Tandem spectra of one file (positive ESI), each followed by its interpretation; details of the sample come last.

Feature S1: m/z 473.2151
69.070/100 <C5H9+>, 93.070/17 <C7H9+>, 107.049/39 <C7H7O+>, 121.065/17 <C8H9O+>, 121.101/35, 163.111/91 <C11H15O+>, 164.115/11, 191.033/19 <C10H7O4+>, 262.070/23, 280.081/11
Which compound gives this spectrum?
Tentative composition C26H33O8+. A better scan would help confirm this. Retention time: 6.3 min.

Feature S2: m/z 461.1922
69.070/3 <C5H9+>, 119.085/3 <C9H11+>, 121.101/3, 248.055/3, 296.065/17 <C15H13NaO5+•>, 297.068/27, 298.072/6, 299.089/2 <C15H16NaO5+>, 325.067/20 <C16H14NaO6+>, 461.192/100 <C26H30NaO6+ precursor>
What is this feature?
Likely formula C26H30O6 ([M+Na]+, ion C26H30NaO6+). Retention time: 6.3 min.

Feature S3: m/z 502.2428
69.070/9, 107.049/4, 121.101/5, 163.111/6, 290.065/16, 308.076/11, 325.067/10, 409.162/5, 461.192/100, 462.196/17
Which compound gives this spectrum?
Tentative composition C27H36NO8+. This ion alone may not settle the call. Much of the strong signal is not assigned to this ion. Retention time: 6.3 min.

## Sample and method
Sample origin: Alternaria
Acquired on: Q Exactive
Time: 3 weeks
Method: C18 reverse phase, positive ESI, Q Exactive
Extract: ethyl acetate
Material: fungal culture extract
Dataset: Chemical and Genetic Fungal Diversity
Repository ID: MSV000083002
